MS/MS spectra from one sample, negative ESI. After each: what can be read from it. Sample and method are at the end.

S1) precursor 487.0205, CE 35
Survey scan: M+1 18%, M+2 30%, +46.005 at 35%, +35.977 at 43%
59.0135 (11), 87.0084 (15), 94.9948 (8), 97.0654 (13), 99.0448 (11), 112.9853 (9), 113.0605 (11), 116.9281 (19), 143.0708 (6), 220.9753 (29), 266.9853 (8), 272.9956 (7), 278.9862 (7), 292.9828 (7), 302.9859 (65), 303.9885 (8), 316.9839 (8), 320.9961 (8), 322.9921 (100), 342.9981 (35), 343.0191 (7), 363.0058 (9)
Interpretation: Not annotated. Retention time: 14.6 min.

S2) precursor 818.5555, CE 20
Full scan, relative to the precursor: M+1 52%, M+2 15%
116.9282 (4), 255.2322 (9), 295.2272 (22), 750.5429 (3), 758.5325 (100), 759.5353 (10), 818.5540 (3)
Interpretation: A weak lead: PC 34:2;O, C42H80NO9P, [M+HCOO]-. (p = 0.68). Retention time: 14.8 min.
Peak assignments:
- 255.2322 C16H31O2-
- 295.2272 C18H31O3-
- 758.5325 C41H77NO9P-
- 818.5540 C43H81NO11P- precursor

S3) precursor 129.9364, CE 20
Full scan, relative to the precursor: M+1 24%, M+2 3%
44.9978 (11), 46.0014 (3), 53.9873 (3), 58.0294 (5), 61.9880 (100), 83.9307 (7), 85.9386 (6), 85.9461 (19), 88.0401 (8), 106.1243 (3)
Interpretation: Losses from the precursor: CO2 to 85.9461. Retention time: 17.0 min.

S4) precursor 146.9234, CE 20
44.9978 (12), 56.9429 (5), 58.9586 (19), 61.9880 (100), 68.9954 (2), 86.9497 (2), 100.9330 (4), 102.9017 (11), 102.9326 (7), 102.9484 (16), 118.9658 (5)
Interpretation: Reads as inorganic or metal-containing ion. (p = 0.80) The spectrum may be mixed. Retention time: 17.4 min.

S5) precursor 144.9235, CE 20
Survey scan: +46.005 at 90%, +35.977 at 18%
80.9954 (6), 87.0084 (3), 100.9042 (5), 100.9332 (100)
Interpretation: Reads as inorganic or metal-containing ion. (p = 0.80). Retention time: 18.0 min.

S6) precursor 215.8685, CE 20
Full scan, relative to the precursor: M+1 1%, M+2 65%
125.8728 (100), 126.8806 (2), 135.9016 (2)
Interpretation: Reads as inorganic or metal-containing ion. (p = 0.80). Retention time: 18.2 min.

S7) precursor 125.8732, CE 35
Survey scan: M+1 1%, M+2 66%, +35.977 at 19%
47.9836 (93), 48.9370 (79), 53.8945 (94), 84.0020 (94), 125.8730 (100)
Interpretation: Reads as inorganic or metal-containing ion. (p = 0.65). Retention time: 18.6 min.

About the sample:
Source: Homo sapiens
Acquired on: Thermo Orbitrap Fusion Lumos Tribrid
Preparation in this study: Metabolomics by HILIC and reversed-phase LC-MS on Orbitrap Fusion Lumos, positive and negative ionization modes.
Material: CAR-T cells
Health: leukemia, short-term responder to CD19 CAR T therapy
Treatment: rapamycin (mTOR inhibitor)
Method: reversed-phase negative mode
Dataset: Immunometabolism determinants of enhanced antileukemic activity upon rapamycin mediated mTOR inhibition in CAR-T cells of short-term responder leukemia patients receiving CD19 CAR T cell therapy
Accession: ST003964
